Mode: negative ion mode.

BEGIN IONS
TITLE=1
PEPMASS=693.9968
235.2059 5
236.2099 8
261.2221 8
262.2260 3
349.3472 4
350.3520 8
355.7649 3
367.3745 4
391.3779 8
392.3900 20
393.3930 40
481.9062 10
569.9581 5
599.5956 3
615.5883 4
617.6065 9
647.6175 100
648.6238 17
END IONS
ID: Reads as inorganic or metal-containing ion. A better scan would help confirm this. (p = 0.78) The spectrum may be mixed. RT 22.4 min. Energy setting: 30.

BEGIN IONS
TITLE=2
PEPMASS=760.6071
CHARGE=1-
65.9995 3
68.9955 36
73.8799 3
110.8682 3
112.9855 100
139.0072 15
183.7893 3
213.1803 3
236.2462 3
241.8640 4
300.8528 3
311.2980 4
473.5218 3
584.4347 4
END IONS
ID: Best ion formula, uncertain: C44H81F3NO5-. This ion alone may not settle the call. (p = 0.79). RT 22.4 min. Energy setting: 30.
Peak formulas, by exact mass: 68.9955 = CF3-; 112.9855 = C2F3O2-

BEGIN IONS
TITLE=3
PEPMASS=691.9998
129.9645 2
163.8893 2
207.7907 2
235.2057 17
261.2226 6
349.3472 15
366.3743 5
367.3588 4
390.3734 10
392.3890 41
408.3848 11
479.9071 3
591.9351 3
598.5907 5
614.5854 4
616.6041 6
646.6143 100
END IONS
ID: Reads as inorganic or metal-containing ion. A better scan would help confirm this. (p = 0.78) The spectrum may be mixed. RT 22.4 min. Energy setting: 30.

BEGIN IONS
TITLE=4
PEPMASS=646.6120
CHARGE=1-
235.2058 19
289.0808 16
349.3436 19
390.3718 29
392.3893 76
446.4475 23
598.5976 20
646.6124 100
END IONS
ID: Probably Cer 42:2;O2, C42H81NO3, as [M-H]-. (p = 0.81). RT 22.4 min. Energy setting: 30.
Peak formulas, by exact mass: 235.2058 = C16H27O-; 392.3893 = C26H50NO-; 646.6124 = C42H80NO3- precursor

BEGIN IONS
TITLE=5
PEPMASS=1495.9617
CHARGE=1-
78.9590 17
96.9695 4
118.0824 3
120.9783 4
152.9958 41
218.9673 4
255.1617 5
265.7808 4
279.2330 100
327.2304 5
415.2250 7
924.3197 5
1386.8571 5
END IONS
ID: Best ion formula, uncertain: C85H141O17P2-. A better scan would help confirm this. (p = 0.75). RT 22.4 min. Energy setting: 30.
Peak formulas, by exact mass: 78.9590 = O3P-; 96.9695 = H2O4P-; 120.9783 = C2HO6-; 152.9958 = C3H6O5P-; 279.2330 = C18H31O2-; 327.2304 = C15H36O5P-; 415.2250 = C21H36O6P-

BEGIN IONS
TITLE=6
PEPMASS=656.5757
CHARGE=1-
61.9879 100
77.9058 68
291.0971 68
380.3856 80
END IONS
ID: Best ion formula, uncertain: C40H79ClNO3-. This ion alone may not settle the call. RT 22.4 min. Energy setting: 30.

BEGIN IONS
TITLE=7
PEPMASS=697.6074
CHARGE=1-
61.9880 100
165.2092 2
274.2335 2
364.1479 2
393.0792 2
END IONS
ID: Formula candidates: C41H81N2O6-, score 0.12. RT 22.4 min. Energy setting: 30.

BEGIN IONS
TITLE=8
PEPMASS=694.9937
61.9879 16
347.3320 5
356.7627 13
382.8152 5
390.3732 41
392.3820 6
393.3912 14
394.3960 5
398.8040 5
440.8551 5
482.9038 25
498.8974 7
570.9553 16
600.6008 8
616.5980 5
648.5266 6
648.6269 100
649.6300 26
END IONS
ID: Reads as inorganic or metal-containing ion. (p = 0.80) The spectrum may be mixed. RT 22.4 min. Energy setting: 30.

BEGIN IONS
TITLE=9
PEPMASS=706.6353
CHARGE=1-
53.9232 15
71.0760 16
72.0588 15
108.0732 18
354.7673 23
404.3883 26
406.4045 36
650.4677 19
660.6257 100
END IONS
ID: Best ion formula, uncertain: C44H84NO5-. RT 22.4 min. Energy setting: 30.

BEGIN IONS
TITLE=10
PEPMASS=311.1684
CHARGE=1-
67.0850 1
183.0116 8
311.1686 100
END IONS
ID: Tentatively C11-LAS, CCCCCCC(CCCC)c1ccc(S(=O)(=O)O)cc1 or a related isomer (C17H28O3S, [M-H]-). A better scan would help confirm this. (p = 0.70). RT 22.5 min. Energy setting: 30.
Peak formulas, by exact mass: 183.0116 = C8H7O3S-; 311.1686 = C17H27O3S- precursor
Ranked candidates for C17H28O3S [M-H]-: C11-LAS, CCCCCCC(CCCC)c1ccc(S(=O)(=O)O)cc1, p=30%; 4-undecan-3-ylbenzenesulfonic acid, CCCCCCCCC(CC)c1ccc(S(=O)(=O)O)cc1, p=15%; 4-undecylbenzenesulfonic acid, CCCCCCCCCCCc1ccc(S(=O)(=O)O)cc1, p=4%; other, p=51%

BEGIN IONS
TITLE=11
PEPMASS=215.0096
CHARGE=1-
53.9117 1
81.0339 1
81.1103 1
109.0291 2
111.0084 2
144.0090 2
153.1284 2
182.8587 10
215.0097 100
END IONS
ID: Best ion formula, uncertain: C10H3N2O4-. RT 22.5 min. Energy setting: 30.

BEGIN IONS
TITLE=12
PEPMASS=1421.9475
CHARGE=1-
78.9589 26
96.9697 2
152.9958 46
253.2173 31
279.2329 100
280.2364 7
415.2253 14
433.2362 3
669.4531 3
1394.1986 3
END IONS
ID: Likely formula C79H140O17P2 ([M-H]-, ion C79H139O17P2-). (p = 0.72). RT 22.5 min. Energy setting: 30.
Peak formulas, by exact mass: 78.9589 = O3P-; 152.9958 = C3H6O5P-; 253.2173 = C16H29O2-; 279.2329 = C18H31O2-; 415.2253 = C21H36O6P-

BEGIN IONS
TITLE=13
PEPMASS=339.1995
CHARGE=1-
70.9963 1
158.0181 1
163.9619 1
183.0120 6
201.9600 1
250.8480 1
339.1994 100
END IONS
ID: Formula candidates: C19H31O3S-, score 0.61. Top candidate: [M-H]- of C19H32O3S. If C19H31O3S-: main product ions: 183.0120 C8H7O3S-, 70.9963 C3H3S-. RT 22.5 min. Energy setting: 30.

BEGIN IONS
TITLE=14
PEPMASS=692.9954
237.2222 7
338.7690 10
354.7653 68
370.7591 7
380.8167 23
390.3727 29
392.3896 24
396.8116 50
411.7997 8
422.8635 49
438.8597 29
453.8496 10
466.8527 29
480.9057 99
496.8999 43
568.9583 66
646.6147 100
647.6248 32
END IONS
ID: Reads as inorganic or metal-containing ion. (p = 0.80) The spectrum may be mixed. RT 22.5 min. Energy setting: 30.

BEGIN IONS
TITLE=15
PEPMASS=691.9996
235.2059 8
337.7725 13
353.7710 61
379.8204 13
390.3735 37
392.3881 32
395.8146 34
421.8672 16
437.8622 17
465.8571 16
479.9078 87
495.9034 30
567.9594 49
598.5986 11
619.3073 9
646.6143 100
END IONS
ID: Reads as inorganic or metal-containing ion. (p = 0.80) The spectrum may be mixed. RT 22.6 min. Energy setting: 30.

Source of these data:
Acquired on: Thermo Q Exactive Orbitrap
Study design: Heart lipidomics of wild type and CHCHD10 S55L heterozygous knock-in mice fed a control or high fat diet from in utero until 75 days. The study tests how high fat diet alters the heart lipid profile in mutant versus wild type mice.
Preparation in this study: Heart tissue (15 mg) extracted with 90% isopropanol, dried, reconstituted in acetonitrile/isopropanol/water with Splash Lipidomix standards. C18 reversed-phase UHPLC, Q Exactive Orbitrap, data-dependent MS/MS, positive and negative mode in separate runs.
Run type: pooled QC
Method: negative mode
Sample metadata: chromatography: Reversed phase; Imtakt Cadenza CD-C18 (150 x 2.1mm, 3um); sample source: Heart
Dataset: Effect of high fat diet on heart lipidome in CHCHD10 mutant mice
